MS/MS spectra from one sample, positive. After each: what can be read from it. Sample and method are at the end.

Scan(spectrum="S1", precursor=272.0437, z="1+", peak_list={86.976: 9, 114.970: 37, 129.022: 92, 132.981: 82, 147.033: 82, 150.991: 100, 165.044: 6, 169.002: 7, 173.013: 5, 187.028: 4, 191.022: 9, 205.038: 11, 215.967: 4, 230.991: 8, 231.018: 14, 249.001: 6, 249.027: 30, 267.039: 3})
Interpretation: Probably not a sample metabolite as such: calcium adduct ion, CaC9H14NO6+. (p = 0.72). Elutes at 1.3 min.

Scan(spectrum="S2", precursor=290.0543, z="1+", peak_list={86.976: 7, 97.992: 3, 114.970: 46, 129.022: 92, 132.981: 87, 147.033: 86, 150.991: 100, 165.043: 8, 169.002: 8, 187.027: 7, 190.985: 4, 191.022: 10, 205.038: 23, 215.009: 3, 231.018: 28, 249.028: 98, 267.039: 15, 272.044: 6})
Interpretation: Probably not a sample metabolite as such: calcium adduct ion, CaC9H16NO7+. (p = 0.82). Elutes at 1.3 min.

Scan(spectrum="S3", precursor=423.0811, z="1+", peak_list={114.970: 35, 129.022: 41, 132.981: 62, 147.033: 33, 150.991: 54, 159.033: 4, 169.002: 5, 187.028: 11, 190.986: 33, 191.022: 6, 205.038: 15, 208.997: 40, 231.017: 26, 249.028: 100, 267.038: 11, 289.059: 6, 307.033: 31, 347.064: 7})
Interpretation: Probably not a sample metabolite as such: calcium adduct ion, CaC14H23O12+. (p = 0.91). Elutes at 1.3 min.

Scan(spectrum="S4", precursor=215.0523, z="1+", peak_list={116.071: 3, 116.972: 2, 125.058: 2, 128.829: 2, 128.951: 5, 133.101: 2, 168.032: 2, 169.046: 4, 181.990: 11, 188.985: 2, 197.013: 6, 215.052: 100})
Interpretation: Neutral losses: CH2O2 to 169.046. Elutes at 1.3 min.

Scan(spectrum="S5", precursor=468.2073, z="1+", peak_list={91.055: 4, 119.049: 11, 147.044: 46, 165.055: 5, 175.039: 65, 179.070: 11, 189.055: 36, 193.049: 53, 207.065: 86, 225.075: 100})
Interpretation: Ion C19H34NO12+, likely [M+NH4]+ of C19H30O12; structure open. Likely class: Prenol lipids. (p = 0.87). Elutes at 1.3 min.
Assigned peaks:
225.075 C11H13O5+
207.065 C11H11O4+
193.049 C10H9O4+
189.055 C11H9O3+
179.070 C10H11O3+
175.039 C10H7O3+
165.055 C9H9O3+
147.044 C9H7O2+
119.049 C8H7O+
91.055 C7H7+

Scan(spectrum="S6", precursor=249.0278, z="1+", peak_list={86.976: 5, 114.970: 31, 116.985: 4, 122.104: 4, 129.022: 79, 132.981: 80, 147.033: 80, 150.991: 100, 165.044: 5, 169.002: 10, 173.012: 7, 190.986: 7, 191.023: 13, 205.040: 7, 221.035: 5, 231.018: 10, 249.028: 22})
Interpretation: Probably not a sample metabolite as such: calcium adduct ion, CaC7H13O7+. (p = 0.90). Elutes at 1.4 min.

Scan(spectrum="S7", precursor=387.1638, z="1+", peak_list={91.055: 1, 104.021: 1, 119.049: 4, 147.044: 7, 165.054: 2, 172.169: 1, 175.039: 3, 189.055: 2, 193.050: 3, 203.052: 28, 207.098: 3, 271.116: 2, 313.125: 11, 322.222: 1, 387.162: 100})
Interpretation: Ion formula probably C16H28NaO9+. A better scan would help confirm this. (p = 0.54). Elutes at 1.4 min.
Assigned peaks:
387.162 C16H28NaO9+ (precursor)
313.125 C13H22NaO7+
271.116 C11H20NaO6+
203.052 C6H12NaO6+
193.050 C10H9O4+
189.055 C11H9O3+
175.039 C10H7O3+
165.054 C9H9O3+
147.044 C9H7O2+
119.049 C8H7O+
91.055 C7H7+

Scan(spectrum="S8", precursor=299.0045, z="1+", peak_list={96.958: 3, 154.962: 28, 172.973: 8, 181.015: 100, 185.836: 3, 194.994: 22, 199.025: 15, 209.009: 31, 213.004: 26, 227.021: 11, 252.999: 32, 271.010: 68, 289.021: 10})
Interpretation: Neutral losses: CO to 271.010, CH2O2 to 252.999, C3H2O3 to 213.004. Formula candidates: C12H11O5S2+ (score 0.12, explains 84%). Elutes at 1.4 min.

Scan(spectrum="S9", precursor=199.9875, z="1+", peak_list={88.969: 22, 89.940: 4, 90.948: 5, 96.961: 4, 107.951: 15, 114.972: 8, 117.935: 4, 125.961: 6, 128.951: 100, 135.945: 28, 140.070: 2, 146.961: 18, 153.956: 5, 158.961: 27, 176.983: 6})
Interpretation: Likely inorganic or metal-containing ion. (p = 0.80). Elutes at 1.4 min.

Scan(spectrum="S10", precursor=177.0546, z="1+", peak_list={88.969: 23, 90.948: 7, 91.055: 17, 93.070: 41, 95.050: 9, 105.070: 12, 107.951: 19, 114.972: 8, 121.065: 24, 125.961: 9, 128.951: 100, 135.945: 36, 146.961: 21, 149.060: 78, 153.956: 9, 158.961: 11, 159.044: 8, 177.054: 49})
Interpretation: Ion formula probably C10H9O3+. Elutes at 1.5 min.

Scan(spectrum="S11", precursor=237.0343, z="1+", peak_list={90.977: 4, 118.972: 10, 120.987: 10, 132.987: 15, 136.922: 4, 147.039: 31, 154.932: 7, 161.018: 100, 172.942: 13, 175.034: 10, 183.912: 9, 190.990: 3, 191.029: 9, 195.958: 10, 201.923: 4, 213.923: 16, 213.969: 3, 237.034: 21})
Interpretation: Likely inorganic or metal-containing ion. (p = 0.80). Elutes at 1.5 min.

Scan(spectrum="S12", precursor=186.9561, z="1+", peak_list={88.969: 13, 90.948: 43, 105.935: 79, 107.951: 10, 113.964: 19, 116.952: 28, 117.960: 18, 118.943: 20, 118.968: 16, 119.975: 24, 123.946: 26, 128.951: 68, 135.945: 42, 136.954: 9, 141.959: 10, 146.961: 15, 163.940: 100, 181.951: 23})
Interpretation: Likely inorganic or metal-containing ion. (p = 0.80). Elutes at 1.6 min.

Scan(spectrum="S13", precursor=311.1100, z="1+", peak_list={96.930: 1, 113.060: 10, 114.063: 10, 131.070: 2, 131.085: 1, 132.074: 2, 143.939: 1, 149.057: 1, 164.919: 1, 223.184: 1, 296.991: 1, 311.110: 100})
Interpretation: Neutral losses: C6H10O5 to 149.057. Low-mass fragments fit 131.070 C6H11O3+, 113.060 C6H9O2+. Elutes at 1.6 min.

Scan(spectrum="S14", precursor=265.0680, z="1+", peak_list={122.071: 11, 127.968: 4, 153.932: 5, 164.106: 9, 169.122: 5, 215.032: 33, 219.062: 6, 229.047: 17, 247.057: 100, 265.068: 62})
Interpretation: Ion formula probably C11H14NaO6+. (p = 0.68). Elutes at 1.7 min.
Structure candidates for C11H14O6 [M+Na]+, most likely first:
COC(=O)C1=COC(O)C2C(CO)=CCC12O (in silico), p=0.11
COC(=O)C1=COC(O)=C2C(C)(O)CCC12O, p=0.06
COC(=O)C1=COC(O)C2C(C)=CC(O)C12O, p=0.06
COC(=O)C1=COC(O)C2C1C=CC2(O)CO, p=0.05
something else, p=0.72
Assigned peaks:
265.068 C11H14NaO6+ (precursor)
247.057 C11H12NaO5+

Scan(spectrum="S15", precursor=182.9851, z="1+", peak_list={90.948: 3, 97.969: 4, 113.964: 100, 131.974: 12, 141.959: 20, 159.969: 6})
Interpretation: Likely inorganic or metal-containing ion. (p = 0.80). Elutes at 1.9 min.

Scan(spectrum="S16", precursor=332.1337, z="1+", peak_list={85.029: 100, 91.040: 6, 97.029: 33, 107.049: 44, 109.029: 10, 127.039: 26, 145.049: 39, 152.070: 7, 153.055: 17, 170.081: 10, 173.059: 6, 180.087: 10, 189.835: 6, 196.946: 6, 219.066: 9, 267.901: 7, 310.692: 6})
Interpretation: Tentatively O=C(O)Cc1ccc(OC2OC(CO)C(O)C(O)C2O)cc1 or a related isomer (C14H18O8, [M+NH4]+). (p = 0.50). Elutes at 1.9 min.
Structure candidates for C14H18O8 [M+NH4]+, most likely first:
O=C(O)Cc1ccc(OC2OC(CO)C(O)C(O)C2O)cc1, p=0.25
O=C(Cc1ccc(O)cc1)OC1OC(CO)C(O)C(O)C1O (in silico), p=0.05
2-Hydroxyphenylacetic acid O-b-glucoside, O=C(O)Cc1ccccc1OC1OC(CO)C(O)C(O)C1O, p=0.04
Mandelic acid O-Glucopyranoside, O=C(O)C(OC1OC(CO)C(O)C(O)C1O)c1ccccc1, p=0.04
something else, p=0.62
Assigned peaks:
219.066 C12H11O4+
180.087 C6H14NO5+
173.059 C11H9O2+
170.081 C8H12NO3+
153.055 C8H9O3+
152.070 C8H10NO2+
145.049 C6H9O4+
127.039 C6H7O3+
109.029 C6H5O2+
107.049 C7H7O+
97.029 C5H5O2+
91.040 C3H7O3+
85.029 C4H5O2+

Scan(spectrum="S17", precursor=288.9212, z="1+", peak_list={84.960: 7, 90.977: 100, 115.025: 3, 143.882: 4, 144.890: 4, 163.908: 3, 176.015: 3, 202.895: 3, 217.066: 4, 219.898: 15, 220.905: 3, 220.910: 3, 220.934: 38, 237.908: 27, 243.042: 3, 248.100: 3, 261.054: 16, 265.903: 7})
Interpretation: Likely inorganic or metal-containing ion. (p = 0.80). Elutes at 2.0 min.

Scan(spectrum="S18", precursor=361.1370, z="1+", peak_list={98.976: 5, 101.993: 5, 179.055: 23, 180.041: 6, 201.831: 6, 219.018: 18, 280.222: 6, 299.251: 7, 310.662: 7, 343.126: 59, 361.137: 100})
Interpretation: Ion C16H22N2NaO6+, likely [M+Na]+ of C16H22N2O6; structure open. This ion alone may not settle the call. (p = 0.71). Elutes at 2.1 min.
Assigned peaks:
361.137 C16H22N2NaO6+ (precursor)
343.126 C16H20N2NaO5+
179.055 C6H11O6+

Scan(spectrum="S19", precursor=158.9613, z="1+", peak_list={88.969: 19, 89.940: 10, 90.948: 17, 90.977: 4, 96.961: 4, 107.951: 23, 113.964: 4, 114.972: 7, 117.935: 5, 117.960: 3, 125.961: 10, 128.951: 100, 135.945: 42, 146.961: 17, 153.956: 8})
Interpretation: Likely inorganic or metal-containing ion. (p = 0.80). Elutes at 2.1 min.

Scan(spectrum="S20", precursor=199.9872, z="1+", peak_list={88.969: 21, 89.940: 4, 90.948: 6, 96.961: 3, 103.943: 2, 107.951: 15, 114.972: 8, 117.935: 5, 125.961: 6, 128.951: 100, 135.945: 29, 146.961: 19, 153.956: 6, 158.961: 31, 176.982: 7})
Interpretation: Likely inorganic or metal-containing ion. (p = 0.80). Elutes at 2.2 min.

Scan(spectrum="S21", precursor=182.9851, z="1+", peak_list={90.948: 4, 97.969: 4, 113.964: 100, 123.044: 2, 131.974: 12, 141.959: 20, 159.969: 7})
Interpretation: Likely inorganic or metal-containing ion. (p = 0.80). Elutes at 2.3 min.

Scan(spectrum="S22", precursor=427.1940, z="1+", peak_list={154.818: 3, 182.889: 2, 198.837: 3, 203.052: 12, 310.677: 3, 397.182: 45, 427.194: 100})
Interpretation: Ion formula probably C19H32NaO9+. A better scan would help confirm this. Elutes at 2.4 min.

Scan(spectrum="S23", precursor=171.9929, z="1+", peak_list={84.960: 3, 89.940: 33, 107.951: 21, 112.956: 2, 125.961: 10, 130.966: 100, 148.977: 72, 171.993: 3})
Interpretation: Likely inorganic or metal-containing ion. (p = 0.80). Elutes at 2.4 min.

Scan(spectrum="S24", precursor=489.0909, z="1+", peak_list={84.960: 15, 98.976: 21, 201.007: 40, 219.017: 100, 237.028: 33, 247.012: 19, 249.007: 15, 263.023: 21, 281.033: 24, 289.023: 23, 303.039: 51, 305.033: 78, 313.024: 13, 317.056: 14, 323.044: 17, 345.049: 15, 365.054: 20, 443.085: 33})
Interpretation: Likely metal adduct ion. (p = 0.58). Elutes at 2.5 min.

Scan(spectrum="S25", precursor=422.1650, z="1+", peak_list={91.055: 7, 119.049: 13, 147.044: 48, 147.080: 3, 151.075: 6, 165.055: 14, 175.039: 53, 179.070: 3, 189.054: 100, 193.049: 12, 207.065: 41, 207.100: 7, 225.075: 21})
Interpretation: Tentatively gardenoside, COC(=O)C1=COC(OC2OC(CO)C(O)C(O)C2O)C2C1C=CC2(O)CO or a related isomer (C17H24O11, [M+NH4]+). Likely class: Prenol lipids. (p = 0.57). Elutes at 2.5 min.
Structure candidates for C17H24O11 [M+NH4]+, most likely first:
Feretoside, COC(=O)C1=COC(OC2OC(CO)C(O)C(O)C2O)C2C(CO)=CC(O)C12, p=0.30
gardenoside, COC(=O)C1=COC(OC2OC(CO)C(O)C(O)C2O)C2C1C=CC2(O)CO, p=0.30
Theviridoside, COC(=O)C1=COC(OC2OC(CO)C(O)C(O)C2O)C2C(CO)=CCC12O, p=0.12
something else, p=0.28
Assigned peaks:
225.075 C11H13O5+
207.065 C11H11O4+
193.049 C10H9O4+
189.054 C11H9O3+
175.039 C10H7O3+
165.055 C9H9O3+
151.075 C9H11O2+
147.044 C9H7O2+
119.049 C8H7O+
91.055 C7H7+

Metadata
Source: Stachytarpheta cayennensis
Acquired on: Q Exactive
Preparation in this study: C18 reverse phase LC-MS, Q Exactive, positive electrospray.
Run details: material: plant; method: C18 reverse phase, positive mode, Q Exactive; latitude and longitude as deposited: 21.63 N, 158.05 W; extract: methanol-water (4:1)
Study: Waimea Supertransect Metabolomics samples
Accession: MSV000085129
